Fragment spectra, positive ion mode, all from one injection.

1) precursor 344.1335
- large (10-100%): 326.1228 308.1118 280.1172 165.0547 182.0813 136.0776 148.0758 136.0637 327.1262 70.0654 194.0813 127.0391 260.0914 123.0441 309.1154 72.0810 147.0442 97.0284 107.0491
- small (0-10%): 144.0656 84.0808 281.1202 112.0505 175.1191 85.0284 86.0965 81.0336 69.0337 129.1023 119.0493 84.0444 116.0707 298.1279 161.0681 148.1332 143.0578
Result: [M+H]+ of C15H21NO8; probably N-Fructosyl tyrosine, O=C(O)C(Cc1ccc(O)cc1)NCC1(O)OC(CO)C(O)C1O or a near isomer. Eluted at 0.4 min.
Peak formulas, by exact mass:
- 326.1228 C15H20NO7+
- 308.1118 C15H18NO6+
- 298.1279 C14H20NO6+
- 280.1172 C14H18NO5+
- 260.0914 C14H14NO4+
- 194.0813 C10H12NO3+
- 182.0813 C9H12NO3+
- 165.0547 C9H9O3+
- 148.1332 C7H18NO2+
- 148.0758 C9H10NO+
- 147.0442 C9H7O2+
- 144.0656 C6H10NO3+
- 127.0391 C6H7O3+
- 123.0441 C7H7O2+
- 119.0493 C8H7O+
- 116.0707 C5H10NO2+
- 107.0491 C7H7O+
- 97.0284 C5H5O2+
- 86.0965 C5H12N+
- 85.0284 C4H5O2+
- 84.0808 C5H10N+
- 84.0444 C4H6NO+
- 81.0336 C5H5O+
- 72.0810 C4H10N+
- 70.0654 C4H8N+
- 69.0337 C4H5O+
Structure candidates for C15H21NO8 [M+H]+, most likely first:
- N-Fructosyl tyrosine, O=C(O)C(Cc1ccc(O)cc1)NCC1(O)OC(CO)C(O)C1O: 27%
- N-(1-deoxy-fructopyranos-1-yl)-tyrosine betaine, O=C(O)C(Cc1ccc(O)cc1)NCC1(O)OCC(O)C(O)C1O: 15%
- O=C(O)C(Cc1ccc(O)cc1)NCC(=O)C(O)C(O)C(O)CO: 3%
- not listed: 55%

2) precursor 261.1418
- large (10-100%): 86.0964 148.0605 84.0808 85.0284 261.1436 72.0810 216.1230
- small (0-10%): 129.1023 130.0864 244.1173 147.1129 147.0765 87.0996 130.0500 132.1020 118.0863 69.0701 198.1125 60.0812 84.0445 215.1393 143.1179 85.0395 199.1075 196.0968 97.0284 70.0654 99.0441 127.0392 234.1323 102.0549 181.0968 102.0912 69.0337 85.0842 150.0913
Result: [M+H]+ of C11H20N2O5; probably Leu-Glu, CC(C)CC(N)C(=O)NC(CCC(=O)O)C(=O)O or a near isomer. Eluted at 0.4 min.
Peak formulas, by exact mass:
- 261.1436 C11H21N2O5+ (precursor)
- 244.1173 C11H18NO5+
- 216.1230 C10H18NO4+
- 148.0605 C5H10NO4+
- 147.1129 C6H15N2O2+
- 147.0765 C5H11N2O3+
- 132.1020 C6H14NO2+
- 130.0864 C6H12NO2+
- 130.0500 C5H8NO3+
- 129.1023 C6H13N2O+
- 118.0863 C5H12NO2+
- 86.0964 C5H12N+
- 85.0284 C4H5O2+
- 84.0808 C5H10N+
- 72.0810 C4H10N+
Structure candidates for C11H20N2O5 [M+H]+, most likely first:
- Isoleucylglutamate, CCC(C)C(N)C(=O)NC(CCC(=O)O)C(=O)O: 16%
- Leu-Glu, CC(C)CC(N)C(=O)NC(CCC(=O)O)C(=O)O: 8%
- not listed: 76%

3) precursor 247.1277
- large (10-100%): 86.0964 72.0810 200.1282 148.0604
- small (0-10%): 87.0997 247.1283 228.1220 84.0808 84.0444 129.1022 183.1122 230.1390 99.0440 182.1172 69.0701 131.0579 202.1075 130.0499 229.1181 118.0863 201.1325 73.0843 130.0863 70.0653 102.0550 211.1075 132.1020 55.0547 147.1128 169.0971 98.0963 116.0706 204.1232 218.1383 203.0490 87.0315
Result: [M+H]+ of C10H18N2O5; a weak lead is aspartylleucine, CC(C)CC(NC(=O)C(N)CC(=O)O)C(=O)O or something close to it. Eluted at 0.4 min.
Peak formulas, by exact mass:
- 247.1283 C10H19N2O5+ (precursor)
- 148.0604 C5H10NO4+
- 129.1022 C6H13N2O+
- 86.0964 C5H12N+
- 84.0808 C5H10N+
- 84.0444 C4H6NO+
- 72.0810 C4H10N+

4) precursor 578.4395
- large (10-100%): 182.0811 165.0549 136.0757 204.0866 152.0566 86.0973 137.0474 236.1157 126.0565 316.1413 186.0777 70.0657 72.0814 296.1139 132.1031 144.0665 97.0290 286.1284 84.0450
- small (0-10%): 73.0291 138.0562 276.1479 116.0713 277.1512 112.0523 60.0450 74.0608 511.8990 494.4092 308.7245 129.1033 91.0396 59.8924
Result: Low-mass fragments fit 129.1033 C6H13N2O+, 116.0713 C5H10NO2+, 97.0290 C5H5O2+, 91.0396 C3H7O3+, 86.0973 C5H12N+, 84.0450 C4H6NO+, 74.0608 C3H8NO+, 73.0291 C3H5O2+, 72.0814 C4H10N+, 70.0657 C4H8N+, 60.0450 C2H6NO+. Possible markers: 86.0973 (leucine or isoleucine immonium), 70.0657 (proline immonium). Eluted at 0.4 min.

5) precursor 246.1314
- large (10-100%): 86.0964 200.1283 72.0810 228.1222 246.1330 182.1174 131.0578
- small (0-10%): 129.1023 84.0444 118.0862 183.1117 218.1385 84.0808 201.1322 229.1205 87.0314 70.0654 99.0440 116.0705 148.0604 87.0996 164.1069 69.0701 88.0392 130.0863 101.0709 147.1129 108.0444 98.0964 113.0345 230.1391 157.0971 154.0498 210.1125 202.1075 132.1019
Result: Likely formula C11H19NO5 ([M+H]+, ion C11H20NO5+). Eluted at 0.5 min.
Peak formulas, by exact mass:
- 246.1330 C11H20NO5+ (precursor)
- 228.1222 C11H18NO4+
- 218.1385 C10H20NO4+
- 200.1283 C10H18NO3+
- 182.1174 C10H16NO2+
- 148.0604 C5H10NO4+
- 118.0862 C5H12NO2+
- 116.0705 C5H10NO2+
- 99.0440 C5H7O2+
- 86.0964 C5H12N+
- 84.0808 C5H10N+
- 84.0444 C4H6NO+
- 72.0810 C4H10N+
- 70.0654 C4H8N+

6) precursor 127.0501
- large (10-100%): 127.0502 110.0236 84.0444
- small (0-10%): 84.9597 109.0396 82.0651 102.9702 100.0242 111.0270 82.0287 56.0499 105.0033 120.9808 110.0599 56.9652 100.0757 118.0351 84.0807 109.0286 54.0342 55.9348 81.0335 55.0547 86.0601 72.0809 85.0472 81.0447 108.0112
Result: [M+H]+ of C5H6N2O2, probably Thymine, Cc1cnc(O)nc1O. Eluted at 0.5 min.
Peak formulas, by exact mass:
- 127.0502 C5H7N2O2+ (precursor)
- 110.0236 C5H4NO2+
- 109.0396 C5H5N2O+
- 84.0444 C4H6NO+
- 82.0287 C4H4NO+
- 56.0499 C3H6N+
Structure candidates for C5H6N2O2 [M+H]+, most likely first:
- Thymine, Cc1cnc(O)nc1O: 86%
- not listed: 14%

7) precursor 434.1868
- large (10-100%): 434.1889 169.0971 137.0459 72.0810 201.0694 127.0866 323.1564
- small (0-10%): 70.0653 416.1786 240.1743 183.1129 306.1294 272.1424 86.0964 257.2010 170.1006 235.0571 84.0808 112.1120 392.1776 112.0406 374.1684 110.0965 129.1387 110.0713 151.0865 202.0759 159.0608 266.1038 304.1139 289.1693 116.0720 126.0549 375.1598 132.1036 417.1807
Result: Likely formula C17H31N5O4S2 ([M+H]+, ion C17H32N5O4S2+). Class: Carboxylic acids and derivatives. Eluted at 0.5 min.
Peak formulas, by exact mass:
- 434.1889 C17H32N5O4S2+ (precursor)
- 416.1786 C17H30N5O3S2+
- 392.1776 C15H30N5O3S2+
- 374.1684 C15H28N5O2S2+
- 323.1564 C12H27N4O2S2+
- 306.1294 C12H24N3O2S2+
- 304.1139 C12H22N3O2S2+
- 289.1693 C12H25N4O2S+
- 272.1424 C12H22N3O2S+
- 266.1038 C14H20NS2+
- 202.0759 C6H12N5OS+
- 183.1129 C9H15N2O2+
- 169.0971 C8H13N2O2+
- 151.0865 C8H11N2O+
- 129.1387 C7H17N2+
- 127.0866 C6H11N2O+
- 126.0549 C6H8NO2+
- 112.1120 C7H14N+
- 110.0965 C7H12N+
- 110.0713 C5H8N3+
- 86.0964 C5H12N+
- 84.0808 C5H10N+
- 72.0810 C4H10N+
- 70.0653 C4H8N+

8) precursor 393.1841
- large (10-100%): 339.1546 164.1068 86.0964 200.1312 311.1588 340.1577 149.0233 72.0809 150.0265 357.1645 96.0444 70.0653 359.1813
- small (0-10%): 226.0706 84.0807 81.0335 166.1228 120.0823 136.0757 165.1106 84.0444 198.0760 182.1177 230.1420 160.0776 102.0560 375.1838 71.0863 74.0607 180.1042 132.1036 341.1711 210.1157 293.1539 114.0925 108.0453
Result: Likely formula C16H28N2O9 ([M+H]+, ion C16H29N2O9+). Eluted at 0.5 min.
Peak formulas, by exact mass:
- 357.1645 C16H25N2O7+
- 339.1546 C16H23N2O6+
- 311.1588 C15H23N2O5+
- 200.1312 C13H16N2+•
- 198.0760 C9H12NO4+
- 182.1177 C10H16NO2+
- 166.1228 C10H16NO+
- 164.1068 C10H14NO+
- 149.0233 C8H5O3+
- 136.0757 C8H10NO+
- 114.0925 C6H12NO+
- 108.0453 C6H6NO+
- 102.0560 C4H8NO2+
- 96.0444 C5H6NO+
- 86.0964 C5H12N+
- 84.0807 C5H10N+
- 84.0444 C4H6NO+
- 81.0335 C5H5O+
- 74.0607 C3H8NO+
- 72.0809 C4H10N+
- 71.0863 C5H11+
- 70.0653 C4H8N+

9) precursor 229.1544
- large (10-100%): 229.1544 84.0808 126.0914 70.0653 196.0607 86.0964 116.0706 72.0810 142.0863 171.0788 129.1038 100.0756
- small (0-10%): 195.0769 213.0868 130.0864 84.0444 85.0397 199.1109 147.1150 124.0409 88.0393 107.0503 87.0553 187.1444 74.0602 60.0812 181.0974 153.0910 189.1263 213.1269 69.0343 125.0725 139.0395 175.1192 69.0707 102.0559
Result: Likely formula C11H20N2O3 ([M+H]+, ion C11H21N2O3+). Eluted at 0.5 min.
Peak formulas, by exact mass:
- 229.1544 C11H21N2O3+ (precursor)
- 187.1444 C9H19N2O2+
- 181.0974 C9H13N2O2+
- 153.0910 C9H13O2+
- 142.0863 C7H12NO2+
- 130.0864 C6H12NO2+
- 126.0914 C7H12NO+
- 116.0706 C5H10NO2+
- 102.0559 C4H8NO2+
- 100.0756 C5H10NO+
- 88.0393 C3H6NO2+
- 87.0553 C3H7N2O+
- 86.0964 C5H12N+
- 85.0397 C3H5N2O+
- 84.0808 C5H10N+
- 84.0444 C4H6NO+
- 74.0602 C3H8NO+
- 72.0810 C4H10N+
- 70.0653 C4H8N+
- 69.0707 C5H9+
- 69.0343 C4H5O+
- 60.0812 C3H10N+

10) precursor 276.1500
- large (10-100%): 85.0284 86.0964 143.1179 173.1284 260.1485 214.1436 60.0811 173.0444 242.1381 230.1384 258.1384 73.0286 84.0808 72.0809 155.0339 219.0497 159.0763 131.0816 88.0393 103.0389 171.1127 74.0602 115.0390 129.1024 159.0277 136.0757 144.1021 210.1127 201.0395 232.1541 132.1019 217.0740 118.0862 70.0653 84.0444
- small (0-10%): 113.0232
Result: Mass differences fit H2O to 258.1384. Low-mass fragments fit 86.0964 C5H12N+, 84.0808 C5H10N+, 74.0602 C3H8NO+, 73.0286 C3H5O2+, 72.0809 C4H10N+, 70.0653 C4H8N+, 60.0811 C3H10N+. Possible markers: 86.0964 (leucine or isoleucine immonium), 84.0808 (lysine or pipecolate immonium). Eluted at 0.5 min.

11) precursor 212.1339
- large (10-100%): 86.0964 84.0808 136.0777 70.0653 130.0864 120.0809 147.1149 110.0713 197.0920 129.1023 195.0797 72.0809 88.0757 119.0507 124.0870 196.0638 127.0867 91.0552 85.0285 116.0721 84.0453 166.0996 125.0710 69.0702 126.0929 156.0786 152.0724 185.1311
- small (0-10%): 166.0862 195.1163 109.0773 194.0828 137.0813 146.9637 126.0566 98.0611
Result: Unassigned. Eluted at 0.5 min.

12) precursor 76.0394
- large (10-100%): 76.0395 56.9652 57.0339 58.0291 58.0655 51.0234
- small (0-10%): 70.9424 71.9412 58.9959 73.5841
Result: Ion formula C2H6NO2+; adduct and structure open. May be an in-source fragment. Eluted at 0.6 min.

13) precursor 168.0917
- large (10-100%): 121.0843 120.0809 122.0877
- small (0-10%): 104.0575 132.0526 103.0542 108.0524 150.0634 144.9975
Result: Ion formula probably C9H12NO2+. What was isolated is the M+2 isotope of that ion. Eluted at 0.6 min.

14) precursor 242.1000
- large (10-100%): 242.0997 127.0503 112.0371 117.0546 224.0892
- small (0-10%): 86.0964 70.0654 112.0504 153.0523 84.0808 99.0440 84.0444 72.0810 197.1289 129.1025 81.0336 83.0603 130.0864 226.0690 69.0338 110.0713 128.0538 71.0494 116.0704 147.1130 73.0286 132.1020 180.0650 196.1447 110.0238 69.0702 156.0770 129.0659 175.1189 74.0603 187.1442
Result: Ion formula C9H17NNaO5+; adduct and structure open. Eluted at 0.6 min.
Peak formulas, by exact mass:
- 242.0997 C9H17NNaO5+ (precursor)
- 224.0892 C9H15NNaO4+
- 153.0523 C6H10NaO3+
- 117.0546 C5H9O3+
- 112.0371 C3H7NNaO2+
- 99.0440 C5H7O2+
- 86.0964 C5H12N+
- 84.0808 C5H10N+
- 84.0444 C4H6NO+
- 72.0810 C4H10N+
- 70.0654 C4H8N+

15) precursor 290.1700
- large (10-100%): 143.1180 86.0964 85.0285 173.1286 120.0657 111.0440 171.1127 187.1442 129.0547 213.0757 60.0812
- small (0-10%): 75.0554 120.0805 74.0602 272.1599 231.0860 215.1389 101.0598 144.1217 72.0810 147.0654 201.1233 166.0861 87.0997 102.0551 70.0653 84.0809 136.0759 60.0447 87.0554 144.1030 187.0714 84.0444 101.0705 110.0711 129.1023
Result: Likely formula C12H23N3O5 ([M+H]+, ion C12H24N3O5+). A better scan would help confirm this. Eluted at 0.6 min.
Peak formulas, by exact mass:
- 272.1599 C12H22N3O4+
- 215.1389 C10H19N2O3+
- 201.1233 C9H17N2O3+
- 187.1442 C9H19N2O2+
- 173.1286 C8H17N2O2+
- 171.1127 C8H15N2O2+
- 166.0861 C9H12NO2+
- 147.0654 C6H11O4+
- 143.1180 C7H15N2O+
- 129.0547 C6H9O3+
- 120.0805 C8H10N+
- 120.0657 C4H10NO3+
- 111.0440 C6H7O2+
- 102.0551 C4H8NO2+
- 101.0598 C5H9O2+
- 86.0964 C5H12N+
- 85.0285 C4H5O2+
- 84.0809 C5H10N+
- 75.0554 C2H7N2O+
- 74.0602 C3H8NO+
- 72.0810 C4H10N+
- 70.0653 C4H8N+
- 60.0812 C3H10N+
Structure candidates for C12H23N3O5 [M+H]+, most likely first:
- Leu-Ser-Ala, CC(C)CC(N)C(=O)NC(CO)C(=O)NC(C)C(=O)O: 8%
- Ser-Leu-Ala, CC(C)CC(NC(=O)C(N)CO)C(=O)NC(C)C(=O)O: 7%
- Gly-Leu-Thr, CC(C)CC(NC(=O)CN)C(=O)NC(C(=O)O)C(C)O: 5%
- not listed: 80%

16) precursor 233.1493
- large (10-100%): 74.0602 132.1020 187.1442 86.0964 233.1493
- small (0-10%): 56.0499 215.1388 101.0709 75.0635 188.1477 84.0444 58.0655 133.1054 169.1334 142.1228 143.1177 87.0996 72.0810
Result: Likely formula C10H20N2O4 ([M+H]+, ion C10H21N2O4+). Eluted at 0.6 min.
Peak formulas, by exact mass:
- 233.1493 C10H21N2O4+ (precursor)
- 215.1388 C10H19N2O3+
- 187.1442 C9H19N2O2+
- 132.1020 C6H14NO2+
- 101.0709 C4H9N2O+
- 86.0964 C5H12N+
- 74.0602 C3H8NO+
- 56.0499 C3H6N+
Structure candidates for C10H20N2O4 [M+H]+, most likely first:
- Threonylleucine, CC(C)CC(NC(=O)C(N)C(C)O)C(=O)O: 30%
- Thr-Ile, CCC(C)C(NC(=O)C(N)C(C)O)C(=O)O: 10%
- not listed: 60%

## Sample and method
Sample origin: Mus musculus
Acquired on: Q-Exactive
Preparation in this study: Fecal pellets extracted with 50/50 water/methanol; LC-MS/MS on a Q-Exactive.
Sample: medium: high-fat diet; cage: 3; material: feces; latitude and longitude as deposited: 32.84 N, 117.26 W; genotype: LDLR knockout; time: collection 15; dose: 8 weeks; extract: 50/50 water/methanol; treatment: room air control; setting: On counter
Dataset: Mouse Fecal Metabolites
Tags: Mouse, Fecal, Feces
Repository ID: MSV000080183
